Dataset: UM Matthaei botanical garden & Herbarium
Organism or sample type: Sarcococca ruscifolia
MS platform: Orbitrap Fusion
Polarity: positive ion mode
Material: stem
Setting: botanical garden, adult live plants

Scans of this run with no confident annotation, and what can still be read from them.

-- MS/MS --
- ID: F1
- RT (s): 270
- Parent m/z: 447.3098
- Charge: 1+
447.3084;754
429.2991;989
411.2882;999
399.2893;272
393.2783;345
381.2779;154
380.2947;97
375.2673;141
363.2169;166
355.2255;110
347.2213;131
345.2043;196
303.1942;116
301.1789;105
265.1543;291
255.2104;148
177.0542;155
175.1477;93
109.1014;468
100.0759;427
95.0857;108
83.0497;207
[M+H-H2O]+ of C27H44O6; probably Ecdysone, CC(C(O)CCC(C)(C)O)C1CCC2(O)C3=CC(=O)C4CC(O)C(O)CC4(C)C3CCC12C or a near isomer. Likely class: Steroids and steroid derivatives. Estimated probability 0.81.
Chance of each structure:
  Ecdysone, CC(C(O)CCC(C)(C)O)C1CCC2(O)C3=CC(=O)C4CC(O)C(O)CC4(C)C3CCC12C as [M+H-H2O]+: 0.17
  CC(C)(O)CCCC(C)(O)C1CCC2(O)C3=CC(=O)C4CC(O)C(O)CC4(C)C3CCC12C as [M+H-H2O]+: 0.05
  20,22-didehydrotaxisterone, CC(=CCCC(C)(C)O)C1CCC2(O)C3=CC(=O)C4CC(O)C(O)CC4(C)C3CCC12C as [M+H]+: 0.04
  not listed: 0.74
Peaks:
  m/z 83.0497 C5H7O+
  m/z 95.0857 C7H11+
  m/z 109.1014 C8H13+
  m/z 175.1477 C13H19+
  m/z 177.0542 C10H9O3+
  m/z 255.2104 C19H27+
  m/z 301.1789 C19H25O3+
  m/z 347.2213 C21H31O4+
  m/z 363.2169 C21H31O5+
  m/z 375.2673 C27H35O+
  m/z 381.2779 C26H37O2+
  m/z 393.2783 C27H37O2+
  m/z 399.2893 C26H39O3+
  m/z 411.2882 C27H39O3+
  m/z 429.2991 C27H41O4+
  m/z 447.3084 precursor

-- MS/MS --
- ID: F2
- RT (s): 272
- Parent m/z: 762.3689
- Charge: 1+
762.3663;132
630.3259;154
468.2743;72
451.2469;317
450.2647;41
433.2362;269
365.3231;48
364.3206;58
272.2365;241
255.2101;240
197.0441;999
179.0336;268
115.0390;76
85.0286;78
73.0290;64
Precursor loses C5H8O4 to 630.3259. Small ions: 115.0390 C5H7O3+, 85.0286 C4H5O2+. No formula scored well. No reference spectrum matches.

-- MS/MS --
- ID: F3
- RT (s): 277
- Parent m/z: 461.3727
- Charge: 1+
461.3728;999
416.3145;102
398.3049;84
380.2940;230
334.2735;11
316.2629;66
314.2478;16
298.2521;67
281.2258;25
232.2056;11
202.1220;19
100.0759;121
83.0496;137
[M+H]+ of C28H48N2O3; a weak lead is CC=C(C)C(=O)NC1C(O)CC2(C)C(CCC3C2CCC2(C)C3CCC2C(C)N(C)C)C1O or something close to it. Likely class: Steroids and steroid derivatives. Estimated probability 0.51.
Chance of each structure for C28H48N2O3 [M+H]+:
  CC=C(C)C(=O)NC1C(O)CC2(C)C(CCC3C2CCC2(C)C3CCC2C(C)N(C)C)C1O: 0.14
  not listed: 0.86
Peaks:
  m/z 83.0496 C5H7O+
  m/z 100.0759 C5H10NO+
  m/z 202.1220 C13H16NO+
  m/z 232.2056 C16H26N+
  m/z 298.2521 C21H32N+
  m/z 314.2478 C21H32NO+
  m/z 316.2629 C21H34NO+
  m/z 334.2735 C21H36NO2+
  m/z 380.2940 C26H38NO+
  m/z 398.3049 C26H40NO2+
  m/z 416.3145 C26H42NO3+
  m/z 461.3728 precursor

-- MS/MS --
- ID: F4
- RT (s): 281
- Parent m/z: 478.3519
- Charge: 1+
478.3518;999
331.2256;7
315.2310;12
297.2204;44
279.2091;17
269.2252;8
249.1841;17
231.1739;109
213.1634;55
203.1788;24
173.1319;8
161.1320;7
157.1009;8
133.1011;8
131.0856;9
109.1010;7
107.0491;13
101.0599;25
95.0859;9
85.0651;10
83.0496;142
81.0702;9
Ion formula probably C28H48NO5+. Estimated probability 0.82.
Peaks:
  m/z 81.0702 C6H9+
  m/z 83.0496 C5H7O+
  m/z 85.0651 C5H9O+
  m/z 95.0859 C7H11+
  m/z 101.0599 C5H9O2+
  m/z 107.0491 C7H7O+
  m/z 109.1010 C8H13+
  m/z 131.0856 C10H11+
  m/z 133.1011 C10H13+
  m/z 157.1009 C12H13+
  m/z 161.1320 C12H17+
  m/z 173.1319 C13H17+
  m/z 203.1788 C15H23+
  m/z 213.1634 C16H21+
  m/z 231.1739 C16H23O+
  m/z 249.1841 C16H25O2+
  m/z 315.2310 C21H31O2+
  m/z 331.2256 C21H31O3+
  m/z 478.3518 precursor

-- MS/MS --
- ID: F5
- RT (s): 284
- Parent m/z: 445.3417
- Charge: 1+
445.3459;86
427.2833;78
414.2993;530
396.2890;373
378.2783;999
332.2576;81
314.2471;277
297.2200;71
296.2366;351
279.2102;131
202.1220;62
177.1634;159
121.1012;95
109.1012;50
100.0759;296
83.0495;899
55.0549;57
Likely formula C27H44N2O3 ([M+H]+, ion C27H45N2O3+). Estimated probability 0.73.
Peaks:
  m/z 55.0549 C4H7+
  m/z 83.0495 C5H7O+
  m/z 100.0759 C5H10NO+
  m/z 109.1012 C8H13+
  m/z 121.1012 C9H13+
  m/z 177.1634 C13H21+
  m/z 202.1220 C13H16NO+
  m/z 296.2366 C21H30N+
  m/z 314.2471 C21H32NO+
  m/z 332.2576 C21H34NO2+
  m/z 378.2783 C26H36NO+
  m/z 396.2890 C26H38NO2+
  m/z 414.2993 C26H40NO3+
  m/z 445.3459 precursor

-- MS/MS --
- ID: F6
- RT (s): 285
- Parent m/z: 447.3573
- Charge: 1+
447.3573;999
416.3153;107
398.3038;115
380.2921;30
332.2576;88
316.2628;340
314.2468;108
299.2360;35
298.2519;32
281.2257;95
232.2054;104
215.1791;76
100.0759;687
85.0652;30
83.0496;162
Likely formula C27H46N2O3 ([M+H]+, ion C27H47N2O3+). Likely class: Steroids and steroid derivatives. Estimated probability 0.75.
Chance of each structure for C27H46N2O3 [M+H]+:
  CNC(C)C1CCC2C3CCC4C(O)C(NC(=O)C=C(C)C)C(O)CC4(C)C3CCC12C (in silico): 0.09
  CC=C(C)C(=O)NC1C(O)CC2(C)C(CCC3C4CCC(C(C)NC)C4(C)CCC32)C1O (in silico): 0.04
  not listed: 0.87
Peaks:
  m/z 83.0496 C5H7O+
  m/z 85.0652 C5H9O+
  m/z 100.0759 C5H10NO+
  m/z 215.1791 C16H23+
  m/z 232.2054 C16H26N+
  m/z 298.2519 C21H32N+
  m/z 299.2360 C21H31O+
  m/z 314.2468 C21H32NO+
  m/z 316.2628 C21H34NO+
  m/z 332.2576 C21H34NO2+
  m/z 416.3153 C26H42NO3+
  m/z 447.3573 precursor

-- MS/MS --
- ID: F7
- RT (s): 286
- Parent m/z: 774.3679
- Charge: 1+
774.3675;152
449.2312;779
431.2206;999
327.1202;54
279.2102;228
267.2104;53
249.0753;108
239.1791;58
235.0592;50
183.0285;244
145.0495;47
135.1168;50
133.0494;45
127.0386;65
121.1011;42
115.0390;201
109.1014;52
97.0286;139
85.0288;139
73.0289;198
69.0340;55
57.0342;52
Small ions: 127.0386 C6H7O3+, 115.0390 C5H7O3+, 109.1014 C8H13+, 97.0286 C5H5O2+, 85.0288 C4H5O2+. No formula scored well. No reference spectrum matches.

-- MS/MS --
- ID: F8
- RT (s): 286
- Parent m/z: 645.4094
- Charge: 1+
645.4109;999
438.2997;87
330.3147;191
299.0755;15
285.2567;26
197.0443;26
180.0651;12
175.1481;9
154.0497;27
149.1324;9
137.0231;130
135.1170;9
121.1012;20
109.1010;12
Small ions: 154.0497 C7H8NO3+, 121.1012 C9H13+, 109.1010 C8H13+. Tentative formulas, best first: C36H57N2O8+ (score 0.31, explains 97%). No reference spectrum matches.

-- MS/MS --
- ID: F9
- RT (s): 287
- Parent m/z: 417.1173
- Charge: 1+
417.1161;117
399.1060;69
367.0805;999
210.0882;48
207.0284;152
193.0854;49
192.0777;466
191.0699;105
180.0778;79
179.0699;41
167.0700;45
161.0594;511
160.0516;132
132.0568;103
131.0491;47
[M+H]+ of C21H20O9; a weak lead is Cleomiscosin C, COc1cc(C2Oc3c(OC)cc4ccc(=O)oc4c3OC2CO)cc(OC)c1O or something close to it. Estimated probability 0.52.
Chance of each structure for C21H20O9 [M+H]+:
  Cleomiscosin C, COc1cc(C2Oc3c(OC)cc4ccc(=O)oc4c3OC2CO)cc(OC)c1O: 0.23
  Clemiscosin D, COc1cc(C2Oc3c(c(OC)cc4ccc(=O)oc34)OC2CO)cc(OC)c1O: 0.10
  Aleuritin, COc1cc(C2Oc3c(OC)cc4oc(=O)ccc4c3OC2CO)cc(OC)c1O: 0.04
  not listed: 0.63
Peaks:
  m/z 131.0491 C9H7O+
  m/z 132.0568 C9H8O+•
  m/z 160.0516 C10H8O2+•
  m/z 161.0594 C10H9O2+
  m/z 167.0700 C9H11O3+
  m/z 179.0699 C10H11O3+
  m/z 191.0699 C11H11O3+
  m/z 192.0777 C11H12O3+•
  m/z 193.0854 C11H13O3+
  m/z 207.0284 C10H7O5+
  m/z 367.0805 C20H15O7+
  m/z 417.1161 precursor

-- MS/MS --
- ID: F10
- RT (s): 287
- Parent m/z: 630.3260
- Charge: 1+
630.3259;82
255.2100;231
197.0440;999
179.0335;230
Tentative formulas, best first: C34H48NO10+ (score 0.74, explains 100%). If C34H48NO10+: assigned ions: 255.2100 C19H27+, 197.0440 C9H9O5+, 179.0335 C9H7O4+. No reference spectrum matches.

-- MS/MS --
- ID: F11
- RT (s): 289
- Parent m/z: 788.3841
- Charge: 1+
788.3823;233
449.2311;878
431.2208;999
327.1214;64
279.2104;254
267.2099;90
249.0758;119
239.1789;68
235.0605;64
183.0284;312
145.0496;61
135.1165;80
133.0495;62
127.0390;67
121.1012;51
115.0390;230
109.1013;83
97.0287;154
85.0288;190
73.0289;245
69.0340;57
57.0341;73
Small ions: 145.0496 C6H9O4+, 135.1165 C10H15+, 133.0495 C5H9O4+, 127.0390 C6H7O3+, 121.1012 C9H13+, 115.0390 C5H7O3+, 109.1013 C8H13+, 97.0287 C5H5O2+, 85.0288 C4H5O2+. No formula scored well. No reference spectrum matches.

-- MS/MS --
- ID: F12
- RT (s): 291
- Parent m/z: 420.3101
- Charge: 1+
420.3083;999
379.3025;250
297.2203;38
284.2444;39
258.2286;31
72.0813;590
Likely formula C25H41NO4 ([M+H]+, ion C25H42NO4+). Estimated probability 0.79.
Peaks:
  m/z 72.0813 C4H10N+
  m/z 420.3083 precursor

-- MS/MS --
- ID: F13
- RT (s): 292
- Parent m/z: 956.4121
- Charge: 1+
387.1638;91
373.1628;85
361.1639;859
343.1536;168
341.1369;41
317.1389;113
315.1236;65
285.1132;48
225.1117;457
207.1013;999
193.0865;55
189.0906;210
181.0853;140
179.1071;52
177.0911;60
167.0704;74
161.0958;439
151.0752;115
Small ions: 167.0704 C9H11O3+, 151.0752 C9H11O2+. No formula scored well. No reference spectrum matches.

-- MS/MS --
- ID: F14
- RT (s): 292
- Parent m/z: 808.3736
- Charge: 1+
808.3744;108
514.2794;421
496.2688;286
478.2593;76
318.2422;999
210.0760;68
Ion formula probably C40H58NO16+. Estimated probability 0.58.
Peaks:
  m/z 210.0760 C10H12NO4+
  m/z 318.2422 C20H32NO2+
  m/z 478.2593 C29H36NO5+
  m/z 496.2688 C29H38NO6+
  m/z 514.2794 C29H40NO7+
  m/z 808.3744 precursor

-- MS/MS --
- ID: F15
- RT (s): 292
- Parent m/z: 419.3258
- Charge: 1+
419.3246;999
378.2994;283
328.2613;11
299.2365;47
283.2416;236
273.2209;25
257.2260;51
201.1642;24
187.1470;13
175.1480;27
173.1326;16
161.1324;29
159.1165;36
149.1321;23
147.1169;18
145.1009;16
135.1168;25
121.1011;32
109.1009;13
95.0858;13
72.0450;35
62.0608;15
Ion formula probably C25H43N2O3+. Estimated probability 0.80.
Peaks:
  m/z 62.0608 C2H8NO+
  m/z 72.0450 C3H6NO+
  m/z 95.0858 C7H11+
  m/z 109.1009 C8H13+
  m/z 121.1011 C9H13+
  m/z 135.1168 C10H15+
  m/z 145.1009 C11H13+
  m/z 147.1169 C11H15+
  m/z 149.1321 C11H17+
  m/z 159.1165 C12H15+
  m/z 161.1324 C12H17+
  m/z 173.1326 C13H17+
  m/z 175.1480 C13H19+
  m/z 201.1642 C15H21+
  m/z 257.2260 C19H29+
  m/z 273.2209 C19H29O+
  m/z 283.2416 C21H31+
  m/z 299.2365 C21H31O+
  m/z 378.2994 C23H40NO3+
  m/z 419.3246 precursor
